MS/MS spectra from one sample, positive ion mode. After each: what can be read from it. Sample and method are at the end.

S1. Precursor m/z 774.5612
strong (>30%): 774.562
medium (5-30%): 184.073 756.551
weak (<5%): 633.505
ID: Likely the lipid PC 34:2;O (C42H80NO9P, [M+H]+). Estimated probability 0.74. It comes off at 4.5 min.
Peaks:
- m/z 184.073 C5H15NO4P+
- m/z 756.551 C42H79NO8P+ loss of H2O
- m/z 774.562 C42H81NO9P+ precursor

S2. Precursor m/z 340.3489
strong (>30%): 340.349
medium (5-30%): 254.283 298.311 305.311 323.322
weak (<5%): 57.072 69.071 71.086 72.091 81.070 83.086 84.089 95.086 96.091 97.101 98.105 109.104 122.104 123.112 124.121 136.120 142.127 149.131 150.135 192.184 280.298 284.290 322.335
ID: Ion formula probably C22H44NO+. The selected precursor is its M+2 isotope peak. It comes off at 4.5 min.

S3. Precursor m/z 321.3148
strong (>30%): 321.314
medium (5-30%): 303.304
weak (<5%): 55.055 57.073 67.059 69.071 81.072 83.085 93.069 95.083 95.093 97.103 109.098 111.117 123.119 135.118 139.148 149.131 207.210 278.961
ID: The ion is C22H41O+. A better scan would help confirm this. Estimated probability 0.93. It comes off at 4.5 min.
Peaks:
- m/z 55.055 C4H7+
- m/z 69.071 C5H9+
- m/z 83.085 C6H11+
- m/z 93.069 C7H9+
- m/z 111.117 C8H15+
- m/z 139.148 C10H19+
- m/z 149.131 C11H17+
- m/z 207.210 C15H27+
- m/z 303.304 C22H39+ loss of H2O
- m/z 321.314 C22H41O+ precursor

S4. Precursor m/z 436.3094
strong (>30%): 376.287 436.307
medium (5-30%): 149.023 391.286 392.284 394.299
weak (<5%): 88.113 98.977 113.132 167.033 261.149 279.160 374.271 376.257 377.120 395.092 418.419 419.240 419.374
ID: Mass differences fit C2H2O to 394.299, CH3NO to 391.286, C2H4O2 to 376.287. Formula candidates: C22H46NO5S+ (71% of fragment height). Assuming C22H46NO5S+: assigned ions: 394.299 C20H44NO4S+, 392.284 C20H42NO4S+, 391.286 C21H43O4S+, 376.287 C20H42NO3S+, 374.271 C20H40NO3S+. It comes off at 4.6 min.

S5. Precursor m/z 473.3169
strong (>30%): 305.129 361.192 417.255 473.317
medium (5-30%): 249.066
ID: Ion formula probably C29H46O3P+. Likely class: Benzene and substituted derivatives. Estimated probability 0.72. It comes off at 4.6 min.
Chance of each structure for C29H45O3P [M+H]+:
- CC(C)(C)c1ccc(OP(C)(=O)Oc2ccc(C(C)(C)C)cc2C(C)(C)C)c(C(C)(C)C)c1, p=0.30
- bis(2,4-ditert-butylphenyl) methyl phosphite, COP(Oc1ccc(C(C)(C)C)cc1C(C)(C)C)Oc1ccc(C(C)(C)C)cc1C(C)(C)C, p=0.11
- Cc1cc(C(C)(C)C)c(OP(O)Oc2ccc(C(C)(C)C)cc2C(C)(C)C)c(C(C)(C)C)c1, p=0.04
- Cc1cc(C(C)(C)C)cc(C(C)(C)C)c1OP(O)Oc1ccc(C(C)(C)C)cc1C(C)(C)C, p=0.03
- other, p=0.52
Peaks:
- m/z 249.066 C13H14O3P+
- m/z 305.129 C17H22O3P+
- m/z 361.192 C21H30O3P+
- m/z 417.255 C25H38O3P+ loss of C4H8
- m/z 473.317 C29H46O3P+ precursor

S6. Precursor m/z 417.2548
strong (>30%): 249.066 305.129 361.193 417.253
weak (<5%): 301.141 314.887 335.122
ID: Likely formula C25H37O3P ([M+H]+, ion C25H38O3P+). Likely class: Benzene and substituted derivatives. Estimated probability 0.90. It comes off at 4.7 min.
Chance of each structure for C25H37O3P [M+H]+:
- CC(C)(C)c1ccc(OP(C)(=O)Oc2ccc(C(C)(C)C)cc2C(C)(C)C)cc1 (in silico), p=0.08
- Cc1ccc(OP(O)Oc2ccc(C(C)(C)C)cc2C(C)(C)C)c(C(C)(C)C)c1, p=0.05
- Cc1cc(C(C)(C)C)ccc1OP(O)Oc1ccc(C(C)(C)C)cc1C(C)(C)C, p=0.04
- other, p=0.83
Peaks:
- m/z 249.066 C13H14O3P+
- m/z 305.129 C17H22O3P+
- m/z 361.193 C21H30O3P+ loss of C4H8
- m/z 417.253 C25H38O3P+ precursor

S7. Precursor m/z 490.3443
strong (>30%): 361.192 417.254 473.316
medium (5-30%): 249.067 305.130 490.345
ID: Ion formula probably C29H49NO3P+. Likely class: Benzene and substituted derivatives. Estimated probability 0.78. It comes off at 4.7 min.
Chance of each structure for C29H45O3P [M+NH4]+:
- bis(2,4-ditert-butylphenyl) methyl phosphite, COP(Oc1ccc(C(C)(C)C)cc1C(C)(C)C)Oc1ccc(C(C)(C)C)cc1C(C)(C)C, p=0.30
- CC(C)(C)c1ccc(OP(C)(=O)Oc2ccc(C(C)(C)C)cc2C(C)(C)C)c(C(C)(C)C)c1, p=0.11
- other, p=0.59
Peaks:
- m/z 249.067 C13H14O3P+
- m/z 305.130 C17H22O3P+
- m/z 361.192 C21H30O3P+
- m/z 417.254 C25H38O3P+ loss of C4H11N
- m/z 473.316 C29H46O3P+ loss of NH3
- m/z 490.345 C29H49NO3P+ precursor

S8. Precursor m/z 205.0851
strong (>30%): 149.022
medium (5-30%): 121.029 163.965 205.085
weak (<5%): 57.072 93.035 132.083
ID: [M+H-H2O]+ of C12H14O4; probably Monobutyl phthalate, CCCCOC(=O)c1ccccc1C(=O)O or a near isomer. Likely class: Benzene and substituted derivatives. Estimated probability 0.82. It comes off at 4.7 min.
Chance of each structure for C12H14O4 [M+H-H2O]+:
- Monobutyl phthalate, CCCCOC(=O)c1ccccc1C(=O)O, p=0.39
- other, p=0.61
Peaks:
- m/z 121.029 C7H5O2+ loss of C5H8O
- m/z 149.022 C8H5O3+ loss of C4H8
- m/z 205.085 C12H13O3+ precursor

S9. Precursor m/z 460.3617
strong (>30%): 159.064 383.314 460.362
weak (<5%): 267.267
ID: Ion formula probably C25H50NO6+. It comes off at 4.8 min.
Peaks:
- m/z 159.064 C7H11O4+
- m/z 383.314 C23H43O4+ loss of C2H7NO2
- m/z 460.362 C25H50NO6+ precursor

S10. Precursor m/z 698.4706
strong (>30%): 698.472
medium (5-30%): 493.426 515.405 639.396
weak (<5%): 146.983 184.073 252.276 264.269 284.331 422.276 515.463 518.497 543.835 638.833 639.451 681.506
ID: Likely the lipid PC 28:1 (C36H70NO8P, [M+Na]+). Estimated probability 0.82. It comes off at 4.8 min.
Peaks:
- m/z 264.269 C18H34N+
- m/z 284.331 C19H42N+
- m/z 515.463 C31H63O5+
- m/z 639.396 C33H61NaO8P+ loss of C3H9N
- m/z 698.472 C36H70NNaO8P+ precursor

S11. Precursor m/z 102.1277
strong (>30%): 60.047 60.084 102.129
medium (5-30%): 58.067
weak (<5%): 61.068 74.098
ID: Ion formula probably C6H16N+. It comes off at 4.8 min.

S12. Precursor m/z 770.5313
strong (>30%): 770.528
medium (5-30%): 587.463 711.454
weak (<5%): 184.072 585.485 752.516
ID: Tentatively the lipid PC 32:1;O (C40H78NO9P, [M+Na]+). This ion alone may not settle the call. Estimated probability 0.68. It comes off at 4.8 min.
Peaks:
- m/z 711.454 C37H69NaO9P+ loss of C3H9N
- m/z 770.528 C40H78NNaO9P+ precursor

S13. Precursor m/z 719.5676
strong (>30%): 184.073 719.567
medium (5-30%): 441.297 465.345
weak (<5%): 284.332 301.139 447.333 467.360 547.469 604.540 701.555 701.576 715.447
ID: Likely formula C39H79N2O7P ([M+H]+, ion C39H80N2O7P+). A better scan would help confirm this. Estimated probability 0.81. It comes off at 4.9 min.
Peaks:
- m/z 184.073 C5H15NO4P+
- m/z 441.297 C21H46O7P+
- m/z 465.345 C23H50N2O5P+
- m/z 467.360 C23H52N2O5P+
- m/z 604.540 C35H75NO4P+
- m/z 719.567 C39H80N2O7P+ precursor

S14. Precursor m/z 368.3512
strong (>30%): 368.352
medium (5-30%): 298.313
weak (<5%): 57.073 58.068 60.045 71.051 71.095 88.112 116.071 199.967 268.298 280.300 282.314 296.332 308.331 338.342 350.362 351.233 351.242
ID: Ion formula probably C23H46NO2+. Estimated probability 0.82. It comes off at 4.9 min.
Peaks:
- m/z 60.045 C2H6NO+
- m/z 88.112 C5H14N+
- m/z 116.071 C5H10NO2+
- m/z 268.298 C18H38N+
- m/z 280.300 C19H38N+ loss of C4H8O2
- m/z 282.314 C19H40N+ loss of C4H6O2
- m/z 296.332 C20H42N+ loss of C3H4O2
- m/z 308.331 C21H42N+ loss of C2H4O2
- m/z 338.342 C22H44NO+ loss of CH2O
- m/z 368.352 C23H46NO2+ precursor

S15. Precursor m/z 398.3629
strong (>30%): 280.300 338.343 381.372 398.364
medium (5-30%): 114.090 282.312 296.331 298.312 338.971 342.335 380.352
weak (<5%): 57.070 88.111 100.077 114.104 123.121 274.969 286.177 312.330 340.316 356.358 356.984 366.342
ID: Likely formula C24H47NO3 ([M+H]+, ion C24H48NO3+). Estimated probability 0.75. It comes off at 4.9 min.
Peaks:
- m/z 57.070 C4H9+
- m/z 114.090 C6H12NO+
- m/z 280.300 C19H38N+
- m/z 296.331 C20H42N+
- m/z 298.312 C19H40NO+
- m/z 338.343 C22H44NO+ loss of C2H4O2
- m/z 342.335 C21H44NO2+ loss of C3H4O
- m/z 380.352 C24H46NO2+ loss of H2O
- m/z 398.364 C24H48NO3+ precursor

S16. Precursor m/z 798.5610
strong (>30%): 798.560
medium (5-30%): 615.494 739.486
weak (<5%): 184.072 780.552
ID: Likely the lipid PC 34:1;O (C42H82NO9P, [M+Na]+). Estimated probability 0.82. It comes off at 4.9 min.
Peaks:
- m/z 739.486 C39H73NaO9P+ loss of C3H9N
- m/z 780.552 C42H80NNaO8P+ loss of H2O
- m/z 798.560 C42H82NNaO9P+ precursor

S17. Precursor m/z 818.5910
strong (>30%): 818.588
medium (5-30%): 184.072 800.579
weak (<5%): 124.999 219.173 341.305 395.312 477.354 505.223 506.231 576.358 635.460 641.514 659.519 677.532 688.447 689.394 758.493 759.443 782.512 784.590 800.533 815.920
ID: Tentatively the lipid PC 36:2;O2 (C44H84NO10P, [M+H]+). A better scan would help confirm this. Estimated probability 0.52. It comes off at 5.0 min.
Peaks:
- m/z 184.072 C5H15NO4P+
- m/z 219.173 C15H23O+
- m/z 341.305 C21H41O3+
- m/z 395.312 C24H43O4+
- m/z 477.354 C29H49O5+
- m/z 677.532 C41H73O7+
- m/z 800.579 C44H83NO9P+ loss of H2O
- m/z 818.588 C44H85NO10P+ precursor

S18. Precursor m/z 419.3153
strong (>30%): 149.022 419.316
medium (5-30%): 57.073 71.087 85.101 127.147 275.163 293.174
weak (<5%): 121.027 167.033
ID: [M+H]+ of C26H42O4; probably Diisononyl phthalate, CC(C)CCCCCCOC(=O)c1ccccc1C(=O)OCCCCCCC(C)C or a near isomer. Likely class: Benzene and substituted derivatives. Estimated probability 0.76. It comes off at 5.0 min.
Chance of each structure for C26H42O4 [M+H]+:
- Diisononyl phthalate, CC(C)CCCCCCOC(=O)c1ccccc1C(=O)OCCCCCCC(C)C, p=0.76
- Bis(3,5,5-trimethylhexyl) phthalate, CC(CCOC(=O)c1ccccc1C(=O)OCCC(C)CC(C)(C)C)CC(C)(C)C, p=0.08
- other, p=0.16
Peaks:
- m/z 71.087 C5H11+
- m/z 85.101 C6H13+
- m/z 121.027 C7H5O2+
- m/z 127.147 C9H19+
- m/z 149.022 C8H5O3+
- m/z 167.033 C8H7O4+
- m/z 275.163 C17H23O3+
- m/z 293.174 C17H25O4+
- m/z 419.316 C26H43O4+ precursor

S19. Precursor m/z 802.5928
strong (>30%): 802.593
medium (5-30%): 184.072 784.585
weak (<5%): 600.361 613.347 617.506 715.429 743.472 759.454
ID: Ion formula probably C44H85NO9P+. Estimated probability 0.63. It comes off at 5.0 min.
Peaks:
- m/z 184.072 C5H15NO4P+
- m/z 784.585 C44H83NO8P+ loss of H2O
- m/z 802.593 C44H85NO9P+ precursor

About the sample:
Source: Homo sapiens
Dose: 200 uM
Treatment: oleic acid
Method: QTOF positive mode
Material: cells
Medium: delipidated serum DMEM
Genotype: empty vector
Strain: Huh7 Lok cell line
Time: 24 h
Dataset: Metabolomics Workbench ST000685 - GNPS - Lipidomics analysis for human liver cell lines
